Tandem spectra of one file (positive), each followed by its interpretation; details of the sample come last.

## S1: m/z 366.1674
TOP	120.0809 [C8H10N+] 129.1028 [C6H13N2O+] 136.0763 [C8H10NO+] 166.0870 [C9H12NO2+] 173.0921 [C7H13N2O3+]
HIGH	84.0445 [C4H6NO+] 86.0978 102.0553 [C4H8NO2+] 155.0831
MID	84.0808 [C5H10N+] 110.0702 119.0479 [C6H5N3+•] 127.0867 [C6H11N2O+] 157.1039
Annotation: Tentatively Ala-Phe-Glu, CC(N)C(=O)NC(Cc1ccccc1)C(=O)NC(CCC(=O)O)C(=O)O or a related isomer (C17H23N3O6, [M+H]+). RT = 189 s

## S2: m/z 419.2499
TOP	173.1288 [C8H17N2O2+]
HIGH	86.0968 [C5H12N+] 201.1244 [C9H17N2O3+]
MID	120.0822 128.1067 [C7H14NO+] 129.1025 [C6H13N2O+] 174.1324 212.1044 [C9H14N3O3+] 219.1350 [C9H19N2O4+]
LOW	136.0768 [C8H10NO+] 157.1345 [C8H17N2O+]
Annotation: Ion C18H35N4O7+, likely [M+H]+ of C18H34N4O7; structure open. RT = 182 s

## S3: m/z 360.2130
TOP	86.0971 [C5H12N+] 102.0553 [C4H8NO2+] 132.1025 [C6H14NO2+] 183.1132 [C9H15N2O2+] 197.1292 [C10H17N2O2+] 201.1231 [C9H17N2O3+] 243.1339 [C11H19N2O4+]
HIGH	84.0453 [C4H6NO+] 129.1033 [C6H13N2O+] 143.1192 [C7H15N2O+] 215.1390 [C10H19N2O3+] 229.1186 [C10H17N2O4+]
MID	120.0817 [C8H10N+] 244.1388
Annotation: Tentatively Glu-Leu-Val, CC(C)CC(NC(=O)C(N)CCC(=O)O)C(=O)NC(C(=O)O)C(C)C or a related isomer (C16H29N3O6, [M+H]+). RT = 206 s.
Ranked candidates for C16H29N3O6 [M+H]+: Val-Glu-Leu, CC(C)CC(NC(=O)C(CCC(=O)O)NC(=O)C(N)C(C)C)C(=O)O 0.11 | Glu-Leu-Val, CC(C)CC(NC(=O)C(N)CCC(=O)O)C(=O)NC(C(=O)O)C(C)C 0.06 | Val-Glu-Ile, CCC(C)C(NC(=O)C(CCC(=O)O)NC(=O)C(N)C(C)C)C(=O)O 0.06 | Glu-Val-Leu, CC(C)CC(NC(=O)C(NC(=O)C(N)CCC(=O)O)C(C)C)C(=O)O 0.04 | Glu-Ile-Val, CCC(C)C(NC(=O)C(N)CCC(=O)O)C(=O)NC(C(=O)O)C(C)C 0.03 | other 0.70

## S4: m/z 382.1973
TOP	86.0963 [C5H12N+] 173.1282 [C8H17N2O2+] 182.0825 [C9H12NO3+]
HIGH	110.0718 [C5H8N3+] 120.0809 [C8H10N+] 129.1029 [C6H13N2O+] 136.0756 [C8H10NO+] 165.0543 [C9H9O3+] 269.1135 [C12H17N2O5+]
MID	166.0861 [C9H12NO2+] 174.1317 183.0855 201.1241 [C9H17N2O3+] 223.1088 [C11H15N2O3+]
Annotation: Ion C18H28N3O6+, likely [M+H]+ of C18H27N3O6; structure open. Class: Polypeptides. RT = 195 s.
Ranked candidates for C18H27N3O6 [M+H]+: Leu-Ser-Tyr, CC(C)CC(N)C(=O)NC(CO)C(=O)NC(Cc1ccc(O)cc1)C(=O)O 0.14 | Ile-Ser-Tyr, CCC(C)C(N)C(=O)NC(CO)C(=O)NC(Cc1ccc(O)cc1)C(=O)O 0.08 | other 0.78

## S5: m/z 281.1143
TOP	120.0812 [C8H10N+]
MID	103.0556 121.0849 129.0992 136.0756 [C8H10NO+] 165.0550 [C9H9O3+]
LOW	84.0807 [C5H10N+] 149.0237 [C8H5O3+]
Annotation: Likely H-phe-asp-oh, NC(Cc1ccccc1)C(=O)NC(CC(=O)O)C(=O)O or a close isomer (C13H16N2O5, [M+H]+). Class: Carboxylic acids and derivatives. RT = 69 s.
Ranked candidates for C13H16N2O5 [M+H]+: H-phe-asp-oh, NC(Cc1ccccc1)C(=O)NC(CC(=O)O)C(=O)O 0.71 | other 0.29

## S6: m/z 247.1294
TOP	86.0966 [C5H12N+] 113.1074 [C6H13N2+] 141.1021 [C7H13N2O+]
HIGH	88.0388 [C3H6NO2+] 110.0243 [C5H4NO2+] 132.1023 [C6H14NO2+] 156.1036
MID	84.0816 [C5H10N+] 85.0411 124.0395 [C6H6NO2+] 129.1049 166.0856 184.1018 201.1226
Annotation: Tentatively aspartylleucine, CC(C)CC(NC(=O)C(N)CC(=O)O)C(=O)O or a related isomer (C10H18N2O5, [M+H]+). Class: Carboxylic acids and derivatives. RT = 95 s.
Ranked candidates for C10H18N2O5 [M+H]+: aspartylleucine, CC(C)CC(NC(=O)C(N)CC(=O)O)C(=O)O 0.63 | Asp-Ile, CCC(C)C(NC(=O)C(N)CC(=O)O)C(=O)O 0.08 | other 0.29

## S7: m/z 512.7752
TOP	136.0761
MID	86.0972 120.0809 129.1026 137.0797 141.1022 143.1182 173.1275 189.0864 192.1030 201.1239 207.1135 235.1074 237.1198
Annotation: Small ions: 143.1182 C7H15N2O+, 141.1022 C7H13N2O+, 136.0761 C8H10NO+, 129.1026 C6H13N2O+, 120.0809 C8H10N+, 86.0972 C5H12N+. Often a marker: 136.0761 (tyrosine immonium); isomers are possible. Formula: undetermined. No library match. RT = 200 s

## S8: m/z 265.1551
TOP	120.0811 [C8H10N+]
MID	84.0815 [C5H10N+] 86.0964 [C5H12N+] 103.0547 [C8H7+] 121.0840 129.1031 [C6H13N2O+]
LOW	84.0446 [C4H6NO+] 112.0882
Annotation: Likely Phenylalanylvaline, CC(C)C(NC(=O)C(N)Cc1ccccc1)C(=O)O or a close isomer (C14H20N2O3, [M+H]+). Class: Carboxylic acids and derivatives. RT = 187 s.
Ranked candidates for C14H20N2O3 [M+H]+: Phenylalanylvaline, CC(C)C(NC(=O)C(N)Cc1ccccc1)C(=O)O 0.89 | other 0.11

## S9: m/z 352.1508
TOP	120.0812 [C8H10N+] 159.0771 [C6H11N2O3+] 166.0872 [C9H12NO2+]
HIGH	141.0663 [C6H9N2O2+]
MID	88.0398 [C3H6NO2+] 99.0551 [C4H7N2O+] 114.0551 [C5H8NO2+] 121.0834 124.0402 [C6H6NO2+] 129.1037 136.0773 142.0508 [C6H8NO3+] 160.0798 187.0727 [C7H11N2O4+]
Annotation: Likely Asp-Ala-Phe, CC(NC(=O)C(N)CC(=O)O)C(=O)NC(Cc1ccccc1)C(=O)O or a close isomer (C16H21N3O6, [M+H]+). Class: Polypeptides. RT = 183 s.
Ranked candidates for C16H21N3O6 [M+H]+: Asp-Ala-Phe, CC(NC(=O)C(N)CC(=O)O)C(=O)NC(Cc1ccccc1)C(=O)O 0.74 | other 0.26

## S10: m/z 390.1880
TOP	84.0452 [C4H6NO+] 102.0553 [C4H8NO2+] 132.1029 [C6H14NO2+] 167.0816 [C8H11N2O2+] 195.0780 [C9H11N2O3+] 197.1293 [C10H17N2O2+] 213.0875 [C9H13N2O4+] 231.0982 [C9H15N2O5+] 243.1344 [C11H19N2O4+]
HIGH	86.0968 [C5H12N+] 129.0663 [C5H9N2O2+] 145.0975 [C6H13N2O2+] 168.0662 [C8H10NO3+]
MID	241.0822 [C10H13N2O5+]
Annotation: Tentatively Glu-Glu-Ile, CCC(C)C(NC(=O)C(CCC(=O)O)NC(=O)C(N)CCC(=O)O)C(=O)O or a related isomer (C16H27N3O8, [M+H]+). RT = 169 s.
Ranked candidates for C16H27N3O8 [M+H]+: Glu-Glu-Leu, CC(C)CC(NC(=O)C(CCC(=O)O)NC(=O)C(N)CCC(=O)O)C(=O)O 0.30 | Glu-Glu-Ile, CCC(C)C(NC(=O)C(CCC(=O)O)NC(=O)C(N)CCC(=O)O)C(=O)O 0.08 | other 0.62

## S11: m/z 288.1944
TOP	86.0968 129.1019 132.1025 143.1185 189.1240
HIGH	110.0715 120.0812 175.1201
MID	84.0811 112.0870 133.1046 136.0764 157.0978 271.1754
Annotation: Small ions: 157.0978 C7H13N2O2+, 136.0764 C8H10NO+, 132.1025 C6H14NO2+, 120.0812 C8H10N+, 112.0870 C5H10N3+, 110.0715 C5H8N3+, 86.0968 C5H12N+, 84.0811 C5H10N+. Often a marker: 120.0812 (phenylalanine immonium), 110.0715 (histidine immonium), 86.0968 (leucine or isoleucine immonium); isomers are possible. Formula: undetermined. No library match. RT = 201 s

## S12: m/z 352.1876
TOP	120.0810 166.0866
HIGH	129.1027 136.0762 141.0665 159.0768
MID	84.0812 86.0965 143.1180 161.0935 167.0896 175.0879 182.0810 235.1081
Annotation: Candidate ion formulas, none certain: C17H26N3O5+, score 0.52. If right, neutral C17H25N3O5, [M+H]+. Assuming C17H26N3O5+: fragments: 235.1081 C12H15N2O3+, 182.0810 C9H12NO3+, 175.0879 C10H11N2O+, 166.0866 C9H12NO2+, 161.0935 C6H13N2O3+, 159.0768 C6H11N2O3+, 143.1180 C7H15N2O+, 141.0665 C6H9N2O2+, 136.0762 C8H10NO+, 129.1027 C6H13N2O+, 120.0810 C8H10N+, 86.0965 C5H12N+, 84.0812 C5H10N+. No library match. RT = 179 s

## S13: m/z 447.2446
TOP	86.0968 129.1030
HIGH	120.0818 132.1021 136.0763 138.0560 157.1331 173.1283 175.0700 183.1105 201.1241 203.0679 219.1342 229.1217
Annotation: Small ions: 136.0763 C8H10NO+, 132.1021 C6H14NO2+, 129.1030 C6H13N2O+, 86.0968 C5H12N+. Often a marker: 136.0763 (tyrosine immonium), 86.0968 (leucine or isoleucine immonium); isomers are possible. Formula: undetermined. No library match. RT = 205 s

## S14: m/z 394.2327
TOP	86.0972 [C5H12N+] 120.0808 [C8H10N+] 183.1129 [C9H15N2O2+]
HIGH	129.1030 [C6H13N2O+] 136.0759 [C8H10NO+] 166.0867 [C9H12NO2+] 182.1288 [C9H16N3O+] 185.1665 200.1384
MID	84.0437 [C4H6NO+] 110.0713 [C5H8N3+] 155.1183 [C8H15N2O+] 167.0817 [C8H11N2O2+] 182.0808 [C9H12NO3+]
Annotation: Tentatively Val-Ile-Tyr, CCC(C)C(NC(=O)C(N)C(C)C)C(=O)NC(Cc1ccc(O)cc1)C(=O)O or a related isomer (C20H31N3O5, [M+H]+). Class: Polypeptides. RT = 207 s

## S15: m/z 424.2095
TOP	86.0969 [C5H12N+] 120.0812 [C8H10N+] 136.0763 [C8H10NO+] 182.0830 215.1405 [C10H19N2O3+] 247.1079 [C13H15N2O3+] 293.1147 [C14H17N2O5+]
HIGH	110.0713 [C5H8N3+] 165.0546 [C9H9O3+] 292.1287
MID	84.0450 [C4H6NO+] 243.1349 [C11H19N2O4+] 294.1159 334.1551 [C20H20N3O2+]
Annotation: Tentatively Ile-Glu-Tyr, CCC(C)C(N)C(=O)NC(CCC(=O)O)C(=O)NC(Cc1ccc(O)cc1)C(=O)O or a related isomer (C20H29N3O7, [M+H]+). RT = 199 s.
Ranked candidates for C20H29N3O7 [M+H]+: Ile-Glu-Tyr, CCC(C)C(N)C(=O)NC(CCC(=O)O)C(=O)NC(Cc1ccc(O)cc1)C(=O)O 0.18 | Leu-Glu-Tyr, CC(C)CC(N)C(=O)NC(CCC(=O)O)C(=O)NC(Cc1ccc(O)cc1)C(=O)O 0.06 | other 0.76

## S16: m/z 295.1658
TOP	86.0967 [C5H12N+]
HIGH	129.1018 [C6H13N2O+] 136.0752 [C8H10NO+]
MID	84.0814 [C5H10N+] 87.0994 101.1086 [C5H13N2+] 119.0485 [C8H7O+] 120.0818 [C8H10N+] 123.0450 [C7H7O2+] 130.1056 147.0437 [C9H7O2+] 165.0556 [C9H9O3+] 166.0599 182.0822 [C9H12NO3+]
Annotation: Tentatively H-Leu-Tyr-OH, CC(C)CC(N)C(=O)NC(Cc1ccc(O)cc1)C(=O)O or a related isomer (C15H22N2O4, [M+H]+). Class: Carboxylic acids and derivatives. RT = 169 s.
Ranked candidates for C15H22N2O4 [M+H]+: H-Leu-Tyr-OH, CC(C)CC(N)C(=O)NC(Cc1ccc(O)cc1)C(=O)O 0.66 | Ile-Tyr, CCC(C)C(N)C(=O)NC(Cc1ccc(O)cc1)C(=O)O 0.12 | other 0.22

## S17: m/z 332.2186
TOP	173.1290 [C8H17N2O2+]
HIGH	128.1076 [C7H14NO+]
MID	84.0456 [C4H6NO+] 86.0969 [C5H12N+] 101.0712 [C4H9N2O+] 120.0812 [C8H10N+] 129.1025 [C6H13N2O+] 155.1195 170.0607 [C11H8NO+] 174.1308
LOW	110.0720 [C5H8N3+] 136.0770 [C8H10NO+] 201.1231 [C9H17N2O3+]
Annotation: Ion C15H30N3O5+, likely [M+H]+ of C15H29N3O5; structure open. RT = 198 s.
Ranked candidates for C15H29N3O5 [M+H]+: Thr-Val-Ile, CCC(C)C(NC(=O)C(NC(=O)C(N)C(C)O)C(C)C)C(=O)O 0.19 | Thr-Val-Leu, CC(C)CC(NC(=O)C(NC(=O)C(N)C(C)O)C(C)C)C(=O)O 0.17 | other 0.64

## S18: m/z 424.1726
TOP	120.0811 [C8H10N+] 166.0873 [C9H12NO2+]
HIGH	84.0450 [C4H6NO+] 102.0548 [C4H8NO2+] 129.1022 [C6H13N2O+] 136.0755 [C8H10NO+] 167.0844 195.0773 [C9H11N2O3+] 231.0993 277.1201 [C14H17N2O4+]
MID	129.0668 [C5H9N2O2+] 168.0668 [C8H10NO3+] 173.0929 [C7H13N2O3+] 213.0877 [C9H13N2O4+]
Annotation: Tentatively Glu-Glu-Phe, NC(CCC(=O)O)C(=O)NC(CCC(=O)O)C(=O)NC(Cc1ccccc1)C(=O)O or a related isomer (C19H25N3O8, [M+H]+). Class: Polypeptides. RT = 189 s.
Ranked candidates for C19H25N3O8 [M+H]+: Glu-Glu-Phe, NC(CCC(=O)O)C(=O)NC(CCC(=O)O)C(=O)NC(Cc1ccccc1)C(=O)O 0.64 | other 0.36

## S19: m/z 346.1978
TOP	187.1082 [C8H15N2O3+]
HIGH	86.0971 [C5H12N+] 129.1031 [C6H13N2O+] 132.1023 [C6H14NO2+] 142.0863 [C7H12NO2+] 169.0984 [C8H13N2O2+] 201.1241 [C9H17N2O3+] 247.1286 [C10H19N2O5+]
MID	88.0395 [C3H6NO2+] 120.0817 [C8H10N+] 127.0875 [C6H11N2O+] 141.1030 [C7H13N2O+] 166.0865 [C9H12NO2+] 212.0926 [C10H14NO4+]
Annotation: Tentatively Leu-Asp-Val, CC(C)CC(N)C(=O)NC(CC(=O)O)C(=O)NC(C(=O)O)C(C)C or a related isomer (C15H27N3O6, [M+H]+). RT = 204 s

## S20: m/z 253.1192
TOP	120.0815 [C8H10N+]
HIGH	166.0864 [C9H12NO2+]
MID	103.0537 [C8H7+] 121.0831 144.0816 [C10H10N+]
LOW	84.0800 [C5H10N+] 162.0901
Annotation: Tentatively Ser-phe, NC(CO)C(=O)NC(Cc1ccccc1)C(=O)O or a related isomer (C12H16N2O4, [M+H]+). Class: Carboxylic acids and derivatives. RT = 120 s.
Ranked candidates for C12H16N2O4 [M+H]+: Ser-phe, NC(CO)C(=O)NC(Cc1ccccc1)C(=O)O 0.67 | other 0.33

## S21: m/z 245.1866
TOP	86.0970 [C5H12N+]
MID	84.0806 [C5H10N+] 85.0285 [C4H5O2+] 87.0999 112.0884 120.0806 [C8H10N+] 129.1017 [C6H13N2O+] 132.1016 [C6H14NO2+] 211.1186
LOW	84.0445 [C4H6NO+] 103.0556
Annotation: Likely H-Ile-Leu-OH, CCC(C)C(N)C(=O)NC(CC(C)C)C(=O)O or a close isomer (C12H24N2O3, [M+H]+). Class: Carboxylic acids and derivatives. RT = 188 s.
Ranked candidates for C12H24N2O3 [M+H]+: Leucylleucine, CC(C)CC(N)C(=O)NC(CC(C)C)C(=O)O 0.30 | H-Leu-Ile-OH, CCC(C)C(NC(=O)C(N)CC(C)C)C(=O)O 0.08 | H-Ile-Leu-OH, CCC(C)C(N)C(=O)NC(CC(C)C)C(=O)O 0.06 | Isoleucylisoleucine, CCC(C)C(N)C(=O)NC(C(=O)O)C(C)CC 0.04 | other 0.52

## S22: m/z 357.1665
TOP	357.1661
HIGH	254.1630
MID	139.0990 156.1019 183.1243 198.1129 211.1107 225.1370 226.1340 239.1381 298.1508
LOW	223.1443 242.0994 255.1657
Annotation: Formula: undetermined. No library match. RT = 58 s

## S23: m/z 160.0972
TOP	160.0968 [precursor]
HIGH	88.0765 [C4H10NO+]
MID	100.0752 [C5H10NO+] 101.0602 [C5H9O2+] 102.0552 [C4H8NO2+] 114.0914 [C6H12NO+] 118.0877 158.1193
LOW	82.0655 [C5H8N+] 83.0493 [C5H7O+] 84.0804 [C5H10N+] 88.0391 [C3H6NO2+] 103.0610 142.0888
Annotation: Ion C7H14NO3+, likely [M+H]+ of C7H13NO3; structure open. RT = 30 s

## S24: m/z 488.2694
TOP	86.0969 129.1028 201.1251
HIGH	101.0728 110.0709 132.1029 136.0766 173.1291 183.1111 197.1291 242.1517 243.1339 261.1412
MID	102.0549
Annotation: Small ions: 173.1291 C8H17N2O2+, 136.0766 C8H10NO+, 129.1028 C6H13N2O+, 102.0549 C4H8NO2+, 86.0969 C5H12N+. Often a marker: 136.0766 (tyrosine immonium), 86.0969 (leucine or isoleucine immonium); isomers are possible. Formula: undetermined. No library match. RT = 205 s

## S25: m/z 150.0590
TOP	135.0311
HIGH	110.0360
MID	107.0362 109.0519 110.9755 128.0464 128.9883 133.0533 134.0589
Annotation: Ion formula probably C5H12NO2S+. A better scan would help confirm this. Much of the strong signal is not assigned to this ion. RT = 40 s

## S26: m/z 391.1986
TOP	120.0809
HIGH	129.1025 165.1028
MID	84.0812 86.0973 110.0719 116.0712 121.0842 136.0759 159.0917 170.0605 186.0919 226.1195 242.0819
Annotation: Small ions: 165.1028 C9H13N2O+, 159.0917 C10H11N2+, 136.0759 C8H10NO+, 129.1025 C6H13N2O+, 120.0809 C8H10N+, 116.0712 C5H10NO2+, 110.0719 C5H8N3+, 84.0812 C5H10N+. Often a marker: 120.0809 (phenylalanine immonium); isomers are possible. Candidate ion formulas, none certain: C19H27N4O5+, score 0.38. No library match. RT = 192 s

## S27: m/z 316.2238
TOP	86.0971 [C5H12N+]
HIGH	110.0716 [C5H8N3+] 129.1023 [C6H13N2O+] 171.1496 [C9H19N2O+]
MID	84.0465 84.0819 [C5H10N+] 112.0876 [C5H10N3+] 120.0816 [C8H10N+] 136.0766 [C8H10NO+] 159.1130 [C7H15N2O2+] 173.1276 199.1802 [C11H23N2O+] 253.1686 285.1675
Annotation: Ion formula probably C15H30N3O4+. The call may need more than this one scan. RT = 192 s

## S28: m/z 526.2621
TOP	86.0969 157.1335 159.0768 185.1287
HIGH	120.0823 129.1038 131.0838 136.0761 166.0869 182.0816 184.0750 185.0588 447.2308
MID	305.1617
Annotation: Small ions: 166.0869 C9H12NO2+, 159.0768 C6H11N2O3+, 136.0761 C8H10NO+, 86.0969 C5H12N+. Often a marker: 136.0761 (tyrosine immonium); isomers are possible. Formula: undetermined. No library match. RT = 193 s

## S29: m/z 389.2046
TOP	84.0452 [C4H6NO+] 129.0660 [C5H9N2O2+] 212.1032 [C9H14N3O3+]
HIGH	86.0968 [C5H12N+] 102.0552 [C4H8NO2+] 132.1019 [C6H14NO2+] 167.0826 [C8H11N2O2+] 195.0772 [C9H11N2O3+] 197.1292 [C10H17N2O2+] 240.0981 [C10H14N3O4+] 243.1367 [C14H17N3O+•]
MID	147.0773 [C5H11N2O3+] 213.0888 242.1507 [C11H20N3O3+]
Annotation: Tentatively Glu-Gln-Leu, CC(C)CC(NC(=O)C(CCC(N)=O)NC(=O)C(N)CCC(=O)O)C(=O)O or a related isomer (C16H28N4O7, [M+H]+). RT = 151 s.
Ranked candidates for C16H28N4O7 [M+H]+: Glu-Gln-Leu, CC(C)CC(NC(=O)C(CCC(N)=O)NC(=O)C(N)CCC(=O)O)C(=O)O 0.24 | Glu-Gln-Ile, CCC(C)C(NC(=O)C(CCC(N)=O)NC(=O)C(N)CCC(=O)O)C(=O)O 0.06 | Gln-Glu-Leu, CC(C)CC(NC(=O)C(CCC(=O)O)NC(=O)C(N)CCC(N)=O)C(=O)O 0.03 | other 0.67

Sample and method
Organism or sample type: Kyphosus
Instrument: maXis
Sample metadata: method: polar C18, ESI positive, DDA, maXis HD; extract: 50% MeOH/H2O; gut section: stomach; material: gut digesta
Dataset: Fishgut Samples from Kona June 2019
